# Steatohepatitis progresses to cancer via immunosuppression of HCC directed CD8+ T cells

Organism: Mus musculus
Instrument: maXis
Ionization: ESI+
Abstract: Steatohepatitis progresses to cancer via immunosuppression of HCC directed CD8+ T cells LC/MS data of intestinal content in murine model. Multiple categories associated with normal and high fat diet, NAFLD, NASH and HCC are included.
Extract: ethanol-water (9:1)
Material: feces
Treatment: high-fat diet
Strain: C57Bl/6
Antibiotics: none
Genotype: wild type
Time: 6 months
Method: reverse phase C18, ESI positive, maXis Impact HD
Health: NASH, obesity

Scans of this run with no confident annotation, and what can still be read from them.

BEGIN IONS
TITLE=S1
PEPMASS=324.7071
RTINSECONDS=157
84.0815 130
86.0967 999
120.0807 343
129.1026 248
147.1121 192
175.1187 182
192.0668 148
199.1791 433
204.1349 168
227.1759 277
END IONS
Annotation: By mass alone: 120.0807 C8H10N+, 86.0967 C5H12N+, 84.0815 C5H10N+. Possible markers: 120.0807 (phenylalanine immonium), 86.0967 (leucine or isoleucine immonium).

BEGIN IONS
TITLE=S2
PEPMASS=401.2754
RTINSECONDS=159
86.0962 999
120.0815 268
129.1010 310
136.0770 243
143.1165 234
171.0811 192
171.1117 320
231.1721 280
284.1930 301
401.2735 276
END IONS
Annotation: By mass alone: 86.0962 C5H12N+. Possible markers: 86.0962 (leucine or isoleucine immonium).

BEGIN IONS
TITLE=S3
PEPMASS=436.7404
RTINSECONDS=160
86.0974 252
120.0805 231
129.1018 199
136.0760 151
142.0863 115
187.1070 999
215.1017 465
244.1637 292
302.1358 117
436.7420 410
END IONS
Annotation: By mass alone: 142.0863 C7H12NO2+, 136.0760 C8H10NO+, 120.0805 C8H10N+. Possible markers: 136.0760 (tyrosine immonium), 120.0805 (phenylalanine immonium).

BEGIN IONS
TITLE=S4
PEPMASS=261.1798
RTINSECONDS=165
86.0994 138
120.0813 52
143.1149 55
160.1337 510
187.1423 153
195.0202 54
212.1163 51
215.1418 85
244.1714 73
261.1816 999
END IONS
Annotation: C12H25N2O4+; most likely C12H24N2O4 as [M+H]+. No structure assigned. Confidence 0.80.
Annotated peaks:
261.1816: C12H25N2O4+ (precursor)
160.1337: C8H18NO2+ (loss of C4H7NO2)
120.0813: C8H10N+ (loss of C4H15NO4)

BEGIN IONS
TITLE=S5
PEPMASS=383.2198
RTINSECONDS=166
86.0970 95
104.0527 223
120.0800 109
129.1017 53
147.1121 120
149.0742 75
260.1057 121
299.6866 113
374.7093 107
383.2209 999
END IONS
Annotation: By mass alone: 147.1121 C6H15N2O2+, 120.0800 C8H10N+, 86.0970 C5H12N+. Possible markers: 120.0800 (phenylalanine immonium), 86.0970 (leucine or isoleucine immonium).

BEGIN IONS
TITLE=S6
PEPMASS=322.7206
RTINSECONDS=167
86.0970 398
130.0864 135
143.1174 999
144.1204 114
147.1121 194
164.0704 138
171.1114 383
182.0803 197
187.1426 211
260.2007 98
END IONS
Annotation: By mass alone: 86.0970 C5H12N+. Possible markers: 86.0970 (leucine or isoleucine immonium).

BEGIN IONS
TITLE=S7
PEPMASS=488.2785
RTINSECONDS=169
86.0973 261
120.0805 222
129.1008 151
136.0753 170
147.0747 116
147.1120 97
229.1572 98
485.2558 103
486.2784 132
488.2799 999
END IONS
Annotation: By mass alone: 147.1120 C6H15N2O2+, 120.0805 C8H10N+. Possible markers: 120.0805 (phenylalanine immonium).

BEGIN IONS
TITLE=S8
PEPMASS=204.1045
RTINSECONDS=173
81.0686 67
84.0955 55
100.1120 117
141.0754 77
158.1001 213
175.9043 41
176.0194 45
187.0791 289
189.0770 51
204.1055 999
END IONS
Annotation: Tentative composition C9H18NO2S+. This spectrum alone may not be enough to confirm it. Confidence 0.72.
Annotated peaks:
204.1055: C9H18NO2S+ (precursor)
187.0791: C9H15O2S+ (loss of NH3)
158.1001: C8H16NS+ (loss of CH2O2)
100.1120: C6H14N+ (loss of C3H4O2S)
Candidates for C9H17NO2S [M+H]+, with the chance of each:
0.16 2-pentyl-1,3-thiazolidine-4-carboxylic acid, CCCCCC1NC(C(=O)O)CS1
0.06 2-pentan-2-yl-1,3-thiazolidine-4-carboxylic acid, CCCC(C)C1NC(C(=O)O)CS1
0.04 CC(C)CCC1NC(C(=O)O)CS1 (in silico)
0.74 none of these

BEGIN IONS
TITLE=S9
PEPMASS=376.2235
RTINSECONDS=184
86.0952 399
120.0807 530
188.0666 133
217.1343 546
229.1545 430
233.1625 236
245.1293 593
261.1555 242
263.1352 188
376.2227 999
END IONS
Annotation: C20H30N3O4+; most likely C20H29N3O4 as [M+H]+. No structure assigned. This scan alone may not settle the call. Confidence 0.73.
Annotated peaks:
376.2227: C20H30N3O4+ (precursor)
245.1293: C14H17N2O2+ (loss of C6H13NO2)
229.1545: C11H21N2O3+ (loss of C9H9NO)
217.1343: C13H17N2O+ (loss of C7H13NO3)
188.0666: C6H10N3O4+ (loss of C14H20)
120.0807: C8H10N+
86.0952: C5H12N+
Candidates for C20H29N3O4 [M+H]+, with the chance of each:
0.10 Ile-Phe-Pro, CCC(C)C(N)C(=O)NC(Cc1ccccc1)C(=O)N1CCCC1C(=O)O
0.10 Leu-Phe-Pro, CC(C)CC(N)C(=O)NC(Cc1ccccc1)C(=O)N1CCCC1C(=O)O
0.07 Phe-Leu-Pro, CC(C)CC(NC(=O)C(N)Cc1ccccc1)C(=O)N1CCCC1C(=O)O
0.06 Phe-Ile-Pro, CCC(C)C(NC(=O)C(N)Cc1ccccc1)C(=O)N1CCCC1C(=O)O
0.05 Phe-Pro-Ile, CCC(C)C(NC(=O)C1CCCN1C(=O)C(N)Cc1ccccc1)C(=O)O
0.62 none of these

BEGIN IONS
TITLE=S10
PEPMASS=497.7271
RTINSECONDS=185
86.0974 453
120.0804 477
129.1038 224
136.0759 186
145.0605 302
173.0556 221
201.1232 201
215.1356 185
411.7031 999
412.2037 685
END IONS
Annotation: By mass alone: 145.0605 C5H9N2O3+, 136.0759 C8H10NO+, 120.0804 C8H10N+. Possible markers: 136.0759 (tyrosine immonium), 120.0804 (phenylalanine immonium).

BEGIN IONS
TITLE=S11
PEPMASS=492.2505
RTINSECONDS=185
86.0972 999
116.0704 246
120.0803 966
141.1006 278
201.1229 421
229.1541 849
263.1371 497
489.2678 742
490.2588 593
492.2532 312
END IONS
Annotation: By mass alone: 120.0803 C8H10N+, 116.0704 C5H10NO2+. Possible markers: 120.0803 (phenylalanine immonium).

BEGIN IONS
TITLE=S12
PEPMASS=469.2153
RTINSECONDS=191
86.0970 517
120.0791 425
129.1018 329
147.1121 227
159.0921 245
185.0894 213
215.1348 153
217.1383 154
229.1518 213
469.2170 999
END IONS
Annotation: By mass alone: 147.1121 C6H15N2O2+, 86.0970 C5H12N+. Possible markers: 86.0970 (leucine or isoleucine immonium).

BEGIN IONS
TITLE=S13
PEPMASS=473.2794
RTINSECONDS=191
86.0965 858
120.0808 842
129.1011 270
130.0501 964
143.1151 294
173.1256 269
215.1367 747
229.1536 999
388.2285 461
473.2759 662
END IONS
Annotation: By mass alone: 130.0501 C5H8NO3+, 120.0808 C8H10N+, 86.0965 C5H12N+. Possible markers: 120.0808 (phenylalanine immonium), 86.0965 (leucine or isoleucine immonium).

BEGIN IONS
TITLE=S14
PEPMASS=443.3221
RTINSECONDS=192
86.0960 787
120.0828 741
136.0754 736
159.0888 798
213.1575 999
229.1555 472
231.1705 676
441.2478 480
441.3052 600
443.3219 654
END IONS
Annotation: C22H43N4O5+; most likely C22H42N4O5 as [M+H]+. No structure assigned. This scan alone may not settle the call. Confidence 0.81.
Annotated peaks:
443.3219: C22H43N4O5+ (precursor)
231.1705: C11H23N2O3+
229.1555: C14H19N3+•
136.0754: C8H10NO+
86.0960: C5H12N+

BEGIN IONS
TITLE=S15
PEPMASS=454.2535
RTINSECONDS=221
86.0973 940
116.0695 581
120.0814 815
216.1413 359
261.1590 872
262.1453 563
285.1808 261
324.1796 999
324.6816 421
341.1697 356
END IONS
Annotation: Tentative composition C22H36N3O7+. Confidence 0.55.
Annotated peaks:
341.1697: C16H25N2O6+ (loss of C6H11NO)
324.1796: C17H26NO5+ (loss of C5H10N2O2)
285.1808: C14H25N2O4+ (loss of C8H11NO3)
261.1590: C15H21N2O2+ (loss of C7H15NO5)
120.0814: C8H10N+
116.0695: C5H10NO2+

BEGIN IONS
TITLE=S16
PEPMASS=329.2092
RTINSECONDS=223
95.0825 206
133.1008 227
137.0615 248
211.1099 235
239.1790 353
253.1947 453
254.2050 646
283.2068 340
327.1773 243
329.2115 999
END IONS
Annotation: The ion is C21H29O3+. This scan alone may not settle the call. Some main peaks are unassigned, so the spectrum may be mixed.

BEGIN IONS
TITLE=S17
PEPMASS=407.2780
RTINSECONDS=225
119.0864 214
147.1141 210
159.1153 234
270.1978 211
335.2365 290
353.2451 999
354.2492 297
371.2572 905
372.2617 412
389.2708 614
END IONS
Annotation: The ion is C24H39O5+.

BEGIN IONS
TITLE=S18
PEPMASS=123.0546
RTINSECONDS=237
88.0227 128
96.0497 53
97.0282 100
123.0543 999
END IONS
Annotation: Tentative composition C6H7N2O+.

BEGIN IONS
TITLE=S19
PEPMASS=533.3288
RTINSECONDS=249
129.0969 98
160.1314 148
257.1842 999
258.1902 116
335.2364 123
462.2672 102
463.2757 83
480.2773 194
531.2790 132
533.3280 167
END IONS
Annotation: Unknown.

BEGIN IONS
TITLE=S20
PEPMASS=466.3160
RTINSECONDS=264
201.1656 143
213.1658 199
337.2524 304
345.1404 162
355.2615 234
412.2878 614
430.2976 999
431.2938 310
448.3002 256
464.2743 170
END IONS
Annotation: The ion is C26H44NO6+. This scan alone may not settle the call.

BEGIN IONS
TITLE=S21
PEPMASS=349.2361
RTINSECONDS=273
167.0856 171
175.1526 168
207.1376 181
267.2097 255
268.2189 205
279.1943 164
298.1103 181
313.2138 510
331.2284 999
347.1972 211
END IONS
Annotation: C21H33O4+; most likely C21H32O4 as [M+H]+. No structure assigned.

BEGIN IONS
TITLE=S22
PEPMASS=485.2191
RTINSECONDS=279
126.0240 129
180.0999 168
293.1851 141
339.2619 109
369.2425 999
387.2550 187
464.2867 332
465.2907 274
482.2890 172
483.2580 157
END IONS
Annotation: The ion is C24H37O8S+. This scan alone may not settle the call.

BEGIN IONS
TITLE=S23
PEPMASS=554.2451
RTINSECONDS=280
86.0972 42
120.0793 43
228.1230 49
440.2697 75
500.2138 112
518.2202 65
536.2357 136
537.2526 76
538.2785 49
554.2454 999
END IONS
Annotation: Precursor loses H2O to 536.2357, 3 H2O to 500.2138.

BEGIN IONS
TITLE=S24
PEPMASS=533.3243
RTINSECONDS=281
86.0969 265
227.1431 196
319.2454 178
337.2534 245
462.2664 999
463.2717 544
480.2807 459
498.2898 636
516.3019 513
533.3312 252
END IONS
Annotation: Tentatively Taurocholic acid, CC(CCC(=O)NCCS(=O)(=O)O)C1CCC2C3C(O)CC4CC(O)CCC4(C)C3CC(O)C12C or a related isomer (C26H45NO7S, [M+NH4]+). Likely class: Steroids and steroid derivatives. Confidence 0.58.
Annotated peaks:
498.2898: C26H44NO6S+ (loss of H2O + NH3)
463.2717: C23H43O7S+ (loss of C3H6N2)
462.2664: C26H40NO4S+ (loss of H9NO3)
227.1431: C16H19O+
86.0969: C5H12N+

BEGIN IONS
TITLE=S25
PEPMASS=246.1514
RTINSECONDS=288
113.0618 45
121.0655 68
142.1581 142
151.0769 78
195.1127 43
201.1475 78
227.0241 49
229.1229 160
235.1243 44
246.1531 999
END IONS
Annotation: The ion is C12H24NO2S+. This scan alone may not settle the call.

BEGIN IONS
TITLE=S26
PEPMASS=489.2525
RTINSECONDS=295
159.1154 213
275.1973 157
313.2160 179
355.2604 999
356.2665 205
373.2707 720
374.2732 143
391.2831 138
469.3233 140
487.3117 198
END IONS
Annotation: Tentative composition C24H41O8S+. Some main peaks are unassigned, so the spectrum may be mixed.

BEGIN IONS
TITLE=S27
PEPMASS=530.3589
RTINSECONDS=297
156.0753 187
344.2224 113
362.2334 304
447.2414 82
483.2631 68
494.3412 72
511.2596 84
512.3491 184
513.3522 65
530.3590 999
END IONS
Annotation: The ion is C30H48N3O5+. This scan alone may not settle the call.

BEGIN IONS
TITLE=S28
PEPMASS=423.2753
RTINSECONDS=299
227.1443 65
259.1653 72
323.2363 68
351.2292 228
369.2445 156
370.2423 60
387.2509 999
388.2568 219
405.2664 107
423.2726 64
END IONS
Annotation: C24H39O6+; most likely C24H38O6 as [M+H]+. No structure assigned. Likely class: Steroids and steroid derivatives. This scan alone may not settle the call. Confidence 0.78.
Annotated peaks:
423.2726: C24H39O6+ (precursor)
387.2509: C24H35O4+ (loss of 2 H2O)
351.2292: C24H31O2+ (loss of H8O4)
323.2363: C23H31O+ (loss of CH8O5)

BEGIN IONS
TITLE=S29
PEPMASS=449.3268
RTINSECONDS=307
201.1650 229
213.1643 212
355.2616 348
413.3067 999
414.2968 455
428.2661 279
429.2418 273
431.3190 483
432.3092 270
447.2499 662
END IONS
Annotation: The ion is C27H45O5+. This scan alone may not settle the call. Some main peaks are unassigned, so the spectrum may be mixed.

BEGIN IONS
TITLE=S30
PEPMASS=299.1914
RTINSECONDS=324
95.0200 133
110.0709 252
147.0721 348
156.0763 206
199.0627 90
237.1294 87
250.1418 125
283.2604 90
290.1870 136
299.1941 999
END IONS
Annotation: By mass alone: 110.0709 C5H8N3+. Possible markers: 110.0709 (histidine immonium).

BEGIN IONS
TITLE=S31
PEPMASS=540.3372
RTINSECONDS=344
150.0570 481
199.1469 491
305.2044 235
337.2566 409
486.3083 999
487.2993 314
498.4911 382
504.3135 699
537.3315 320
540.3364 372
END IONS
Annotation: Tentative composition C29H50NO6S+. This scan alone may not settle the call.

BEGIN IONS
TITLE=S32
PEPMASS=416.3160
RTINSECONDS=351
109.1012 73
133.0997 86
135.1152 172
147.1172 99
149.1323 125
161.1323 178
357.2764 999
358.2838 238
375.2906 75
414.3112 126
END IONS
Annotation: The ion is C26H42NO3+. This scan alone may not settle the call. Confidence 0.95.
Annotated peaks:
375.2906: C24H39O3+ (loss of C2H3N)
358.2838: C24H38O2+•
357.2764: C24H37O2+ (loss of C2H5NO)
161.1323: C12H17+
149.1323: C11H17+
147.1172: C11H15+
109.1012: C8H13+

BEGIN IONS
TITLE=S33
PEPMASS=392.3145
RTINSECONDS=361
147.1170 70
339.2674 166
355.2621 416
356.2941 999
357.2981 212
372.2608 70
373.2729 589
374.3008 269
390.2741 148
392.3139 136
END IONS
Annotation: C24H42NO3+; most likely C24H41NO3 as [M+H]+. No structure assigned.

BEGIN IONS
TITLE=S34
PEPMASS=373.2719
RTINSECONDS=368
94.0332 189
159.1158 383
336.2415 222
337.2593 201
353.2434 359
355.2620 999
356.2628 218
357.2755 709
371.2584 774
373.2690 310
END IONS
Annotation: Tentative composition C24H37O3+.
